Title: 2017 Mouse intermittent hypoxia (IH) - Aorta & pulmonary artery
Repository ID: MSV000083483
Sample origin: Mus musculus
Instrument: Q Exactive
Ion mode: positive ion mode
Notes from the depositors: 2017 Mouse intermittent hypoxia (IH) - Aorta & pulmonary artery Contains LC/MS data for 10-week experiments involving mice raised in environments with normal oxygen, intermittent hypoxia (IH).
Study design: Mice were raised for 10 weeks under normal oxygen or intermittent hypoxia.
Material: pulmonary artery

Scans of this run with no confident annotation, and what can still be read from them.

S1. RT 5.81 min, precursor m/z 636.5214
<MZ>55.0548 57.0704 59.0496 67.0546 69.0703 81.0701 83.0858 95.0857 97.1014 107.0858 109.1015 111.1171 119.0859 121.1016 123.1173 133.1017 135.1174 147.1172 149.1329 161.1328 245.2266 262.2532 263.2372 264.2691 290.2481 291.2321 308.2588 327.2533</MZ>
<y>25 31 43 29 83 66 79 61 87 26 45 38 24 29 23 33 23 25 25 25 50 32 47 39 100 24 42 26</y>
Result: Tentative formulas, best first: C38H70NO6+ (100% of fragment height). Top candidate: [M+NH4]+ of C38H66O6. Under C38H70NO6+: main product ions: 327.2533 C19H35O4+, 308.2588 C19H34NO2+, 291.2321 C19H31O2+, 290.2481 C19H32NO+, 264.2691 C18H34N+, 263.2372 C18H31O+, 262.2532 C18H32N+, 245.2266 C18H29+, 161.1328 C12H17+, 149.1329 C11H17+, 147.1172 C11H15+, 135.1174 C10H15+, 133.1017 C10H13+, 123.1173 C9H15+, 121.1016 C9H13+, 119.0859 C9H11+, 111.1171 C8H15+, 109.1015 C8H13+, 107.0858 C8H11+, 97.1014 C7H13+, 95.0857 C7H11+, 83.0858 C6H11+, 81.0701 C6H9+, 69.0703 C5H9+, 67.0546 C5H7+, 59.0496 C3H7O+, 57.0704 C4H9+, 55.0548 C4H7+. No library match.

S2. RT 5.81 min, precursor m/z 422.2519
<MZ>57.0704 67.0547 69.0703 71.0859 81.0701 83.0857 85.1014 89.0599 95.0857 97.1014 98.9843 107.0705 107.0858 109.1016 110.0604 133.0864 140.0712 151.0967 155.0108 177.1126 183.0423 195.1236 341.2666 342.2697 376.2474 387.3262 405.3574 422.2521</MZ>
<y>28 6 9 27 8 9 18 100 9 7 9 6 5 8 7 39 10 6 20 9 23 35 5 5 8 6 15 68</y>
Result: By mass alone: 140.0712 C7H10NO2+, 133.0864 C6H13O3+, 110.0604 C6H8NO+, 109.1016 C8H13+, 107.0705 C4H11O3+, 97.1014 C7H13+, 95.0857 C7H11+, 89.0599 C4H9O2+, 85.1014 C6H13+, 83.0857 C6H11+, 81.0701 C6H9+, 71.0859 C5H11+, 69.0703 C5H9+, 67.0547 C5H7+, 57.0704 C4H9+. Commonly read as 133.0864 (polyethylene glycol unit), 89.0599 (polyethylene glycol unit), though other structures fit. Tentative formulas, best first: C21H37NNaO6+ (95% of fragment height). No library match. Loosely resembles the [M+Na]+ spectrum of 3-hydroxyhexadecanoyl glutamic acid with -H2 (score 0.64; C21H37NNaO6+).

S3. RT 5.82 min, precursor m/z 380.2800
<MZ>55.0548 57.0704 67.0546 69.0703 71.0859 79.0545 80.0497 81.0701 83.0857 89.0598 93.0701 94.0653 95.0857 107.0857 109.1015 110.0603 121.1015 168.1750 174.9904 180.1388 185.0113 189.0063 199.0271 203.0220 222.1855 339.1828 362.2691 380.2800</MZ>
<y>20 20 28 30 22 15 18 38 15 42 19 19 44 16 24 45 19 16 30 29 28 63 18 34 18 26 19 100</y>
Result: Ion formula probably C22H38NO4+. Confidence 0.88.
Fragment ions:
  380.2800 = C22H38NO4+ precursor
  362.2691 = C22H36NO3+ loss of H2O
  222.1855 = C14H24NO+
  180.1388 = C11H18NO+
  168.1750 = C11H22N+
  121.1015 = C9H13+
  110.0603 = C6H8NO+
  109.1015 = C8H13+
  107.0857 = C8H11+
  95.0857 = C7H11+
  94.0653 = C6H8N+
  93.0701 = C7H9+
  83.0857 = C6H11+
  81.0701 = C6H9+
  80.0497 = C5H6N+
  79.0545 = C6H7+
  71.0859 = C5H11+
  69.0703 = C5H9+
  67.0546 = C5H7+
  57.0704 = C4H9+
  55.0548 = C4H7+
